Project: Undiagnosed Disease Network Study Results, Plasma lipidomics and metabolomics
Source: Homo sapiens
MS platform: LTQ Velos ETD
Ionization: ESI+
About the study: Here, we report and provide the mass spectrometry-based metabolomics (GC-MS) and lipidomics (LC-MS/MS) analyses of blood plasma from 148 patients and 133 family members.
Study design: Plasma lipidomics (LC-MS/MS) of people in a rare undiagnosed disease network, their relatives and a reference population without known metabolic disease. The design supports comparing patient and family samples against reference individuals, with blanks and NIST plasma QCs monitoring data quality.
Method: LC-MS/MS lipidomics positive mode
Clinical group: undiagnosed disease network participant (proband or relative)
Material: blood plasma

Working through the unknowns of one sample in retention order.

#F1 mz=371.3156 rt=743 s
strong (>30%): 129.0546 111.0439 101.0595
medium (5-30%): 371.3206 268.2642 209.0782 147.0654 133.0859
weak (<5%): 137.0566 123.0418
Tentatively Di(2-ethylhexyl) adipate, CCCCC(CC)COC(=O)CCCCC(=O)OCC(CC)CCCC (C22H42O4, [M+H]+). Class: Fatty Acyls.
Fragment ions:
  147.0654: C6H11O4+
  129.0546: C6H9O3+
  111.0439: C6H7O2+
  101.0595: C5H9O2+
Ranked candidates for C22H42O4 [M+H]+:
  Di(2-ethylhexyl) adipate, CCCCC(CC)COC(=O)CCCCC(=O)OCC(CC)CCCC (67%)
  Dioctyl adipate, CCCCCCCCOC(=O)CCCCC(=O)OCCCCCCCC (11%)
  other (22%)

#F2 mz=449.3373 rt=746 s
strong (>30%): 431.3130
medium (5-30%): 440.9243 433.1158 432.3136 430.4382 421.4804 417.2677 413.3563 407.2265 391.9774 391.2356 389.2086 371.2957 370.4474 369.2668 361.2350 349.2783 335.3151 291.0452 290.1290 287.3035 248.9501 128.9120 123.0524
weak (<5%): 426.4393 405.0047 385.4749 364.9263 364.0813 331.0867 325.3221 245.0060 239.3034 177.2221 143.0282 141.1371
Best ion formula, uncertain: C26H45N2O4+. A better scan would help confirm this. Much of the strong signal is not assigned to this ion.

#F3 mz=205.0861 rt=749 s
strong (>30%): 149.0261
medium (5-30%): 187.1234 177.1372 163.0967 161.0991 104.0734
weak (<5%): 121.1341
Best ion formula, uncertain: C12H13O3+. A better scan would help confirm this. Much of the strong signal is not assigned to this ion.

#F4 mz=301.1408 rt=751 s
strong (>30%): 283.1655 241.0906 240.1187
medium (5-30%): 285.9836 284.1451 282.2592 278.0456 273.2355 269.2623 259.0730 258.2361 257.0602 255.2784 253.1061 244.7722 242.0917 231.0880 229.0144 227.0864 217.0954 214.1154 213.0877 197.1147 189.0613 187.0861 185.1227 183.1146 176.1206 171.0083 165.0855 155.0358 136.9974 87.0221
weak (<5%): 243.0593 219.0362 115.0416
Best ion formula, uncertain: C16H22NaO4+. A better scan would help confirm this. Much of the strong signal is not assigned to this ion.

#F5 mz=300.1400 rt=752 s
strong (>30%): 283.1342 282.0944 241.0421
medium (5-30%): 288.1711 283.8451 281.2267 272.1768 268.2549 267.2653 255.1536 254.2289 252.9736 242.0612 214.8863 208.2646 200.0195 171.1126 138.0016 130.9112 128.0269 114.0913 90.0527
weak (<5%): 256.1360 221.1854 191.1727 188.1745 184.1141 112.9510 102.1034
Small ions: 114.0913 C6H12NO+.

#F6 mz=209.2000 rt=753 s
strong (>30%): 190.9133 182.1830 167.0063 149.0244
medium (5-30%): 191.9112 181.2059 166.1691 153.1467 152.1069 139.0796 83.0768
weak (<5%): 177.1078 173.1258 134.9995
Neutral losses: CO to 181.2059.

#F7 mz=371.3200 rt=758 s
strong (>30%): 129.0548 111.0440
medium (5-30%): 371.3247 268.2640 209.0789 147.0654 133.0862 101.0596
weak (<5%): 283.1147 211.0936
Small ions: 147.0654 C6H11O4+, 133.0862 C6H13O3+, 129.0548 C6H9O3+, 111.0440 C6H7O2+, 101.0596 C5H9O2+. Possible markers: 133.0862 (polyethylene glycol unit).

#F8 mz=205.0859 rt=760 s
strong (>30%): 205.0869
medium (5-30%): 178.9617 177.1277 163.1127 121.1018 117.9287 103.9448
The ion is C12H13O3+. A better scan would help confirm this.
